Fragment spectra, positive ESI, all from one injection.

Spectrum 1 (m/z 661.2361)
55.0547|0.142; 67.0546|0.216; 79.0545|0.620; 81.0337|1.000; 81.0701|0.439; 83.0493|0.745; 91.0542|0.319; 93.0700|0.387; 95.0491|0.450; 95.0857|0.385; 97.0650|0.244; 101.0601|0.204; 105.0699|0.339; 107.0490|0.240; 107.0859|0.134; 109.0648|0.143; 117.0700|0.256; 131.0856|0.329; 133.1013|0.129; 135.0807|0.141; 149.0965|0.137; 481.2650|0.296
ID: Ranked ion formulas (unconfirmed): C29H41O17+ (95% of fragment height). Low-mass fragments fit 149.0965 C10H13O+, 135.0807 C9H11O+, 131.0856 C10H11+, 117.0700 C9H9+, 107.0859 C8H11+, 105.0699 C8H9+, 101.0601 C5H9O2+, 97.0650 C6H9O+, 95.0857 C7H11+, 93.0700 C7H9+, 91.0542 C7H7+, 83.0493 C5H7O+, 81.0701 C6H9+, 81.0337 C5H5O+, 79.0545 C6H7+, 67.0546 C5H7+, 55.0547 C4H7+. Observed at 163 s.

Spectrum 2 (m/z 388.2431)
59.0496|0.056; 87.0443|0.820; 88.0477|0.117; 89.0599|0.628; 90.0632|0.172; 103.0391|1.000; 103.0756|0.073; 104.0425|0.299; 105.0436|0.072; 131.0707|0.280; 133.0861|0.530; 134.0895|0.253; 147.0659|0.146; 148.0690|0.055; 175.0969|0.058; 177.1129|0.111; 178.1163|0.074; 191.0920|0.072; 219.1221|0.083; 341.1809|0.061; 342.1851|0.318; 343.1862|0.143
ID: Low-mass fragments fit 131.0707 C6H11O3+, 103.0756 C5H11O2+, 103.0391 C4H7O3+, 89.0599 C4H9O2+, 87.0443 C4H7O2+, 59.0496 C3H7O+. Observed at 138 s.

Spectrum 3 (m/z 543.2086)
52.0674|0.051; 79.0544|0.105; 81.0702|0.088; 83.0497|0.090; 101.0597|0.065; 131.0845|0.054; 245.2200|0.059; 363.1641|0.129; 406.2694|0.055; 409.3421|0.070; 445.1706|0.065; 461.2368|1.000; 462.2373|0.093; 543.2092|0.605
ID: Tentative composition C25H35O13+. This ion alone may not settle the call. Some main peaks are unassigned, so the spectrum may be mixed. Observed at 143 s.

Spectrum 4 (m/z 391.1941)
149.0237|0.019 C8H5O3+; 275.1098|0.005 C10H20NaO7+ (C6H12O2 lost); 333.1160|0.054 C12H22NaO9+ (C4H10 lost); 334.1198|0.006; 391.1947|1.000 precursor
ID: Ion C16H32NaO9+, likely [M+Na]+ of C16H32O9; structure open. This ion alone may not settle the call. Confidence 0.74. Observed at 139 s.

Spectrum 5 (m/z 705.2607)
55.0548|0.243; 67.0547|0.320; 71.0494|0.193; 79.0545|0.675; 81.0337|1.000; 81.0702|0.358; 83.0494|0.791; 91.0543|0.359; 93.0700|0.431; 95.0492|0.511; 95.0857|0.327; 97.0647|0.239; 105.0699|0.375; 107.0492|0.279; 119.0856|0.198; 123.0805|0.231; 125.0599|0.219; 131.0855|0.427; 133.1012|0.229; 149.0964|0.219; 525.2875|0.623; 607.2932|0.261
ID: Low-mass fragments fit 149.0964 C10H13O+, 131.0855 C10H11+, 125.0599 C7H9O2+, 123.0805 C8H11O+, 119.0856 C9H11+, 105.0699 C8H9+, 95.0857 C7H11+, 95.0492 C6H7O+, 93.0700 C7H9+, 91.0543 C7H7+, 83.0494 C5H7O+, 81.0702 C6H9+, 81.0337 C5H5O+, 79.0545 C6H7+, 71.0494 C4H7O+, 67.0547 C5H7+, 55.0548 C4H7+. Observed at 168 s.

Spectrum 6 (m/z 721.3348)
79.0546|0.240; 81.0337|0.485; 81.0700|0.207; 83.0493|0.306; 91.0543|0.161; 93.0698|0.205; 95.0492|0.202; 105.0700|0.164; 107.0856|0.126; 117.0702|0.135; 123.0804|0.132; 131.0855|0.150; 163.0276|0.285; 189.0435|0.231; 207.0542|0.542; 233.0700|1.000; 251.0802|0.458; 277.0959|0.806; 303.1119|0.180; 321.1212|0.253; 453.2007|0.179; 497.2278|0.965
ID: Low-mass fragments fit 131.0855 C10H11+, 117.0702 C9H9+, 107.0856 C8H11+, 105.0700 C8H9+, 95.0492 C6H7O+, 93.0698 C7H9+, 91.0543 C7H7+, 83.0493 C5H7O+, 81.0700 C6H9+, 81.0337 C5H5O+, 79.0546 C6H7+. Observed at 164 s.

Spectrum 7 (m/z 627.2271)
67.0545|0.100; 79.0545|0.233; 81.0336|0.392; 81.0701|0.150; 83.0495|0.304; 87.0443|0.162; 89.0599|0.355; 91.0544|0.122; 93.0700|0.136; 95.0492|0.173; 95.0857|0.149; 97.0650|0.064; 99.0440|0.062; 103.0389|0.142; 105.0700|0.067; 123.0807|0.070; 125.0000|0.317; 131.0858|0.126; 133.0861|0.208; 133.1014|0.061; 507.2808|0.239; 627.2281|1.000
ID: Ranked ion formulas (unconfirmed): C27H40NaO15+ (94% of fragment height). Low-mass fragments fit 131.0858 C10H11+, 123.0807 C8H11O+, 105.0700 C8H9+, 103.0389 C4H7O3+, 97.0650 C6H9O+, 95.0857 C7H11+, 95.0492 C6H7O+, 93.0700 C7H9+, 91.0544 C7H7+, 89.0599 C4H9O2+, 87.0443 C4H7O2+, 83.0495 C5H7O+, 81.0701 C6H9+, 81.0336 C5H5O+, 79.0545 C6H7+, 67.0545 C5H7+. Observed at 162 s.

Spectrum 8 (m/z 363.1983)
69.0406|0.055; 89.0600|0.101 C4H9O2+; 244.7972|0.058; 305.1573|0.408 C12H26NaO7+ (C3H6O lost); 319.1331|0.076; 363.2006|1.000 precursor
ID: [M+Na]+ of C15H32O8; best candidate, uncertain: COCCOCCOCCOCCOCCOCCOCCO. This ion alone may not settle the call. Confidence 0.57. Observed at 162 s.

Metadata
MS platform: Q Exactive
Study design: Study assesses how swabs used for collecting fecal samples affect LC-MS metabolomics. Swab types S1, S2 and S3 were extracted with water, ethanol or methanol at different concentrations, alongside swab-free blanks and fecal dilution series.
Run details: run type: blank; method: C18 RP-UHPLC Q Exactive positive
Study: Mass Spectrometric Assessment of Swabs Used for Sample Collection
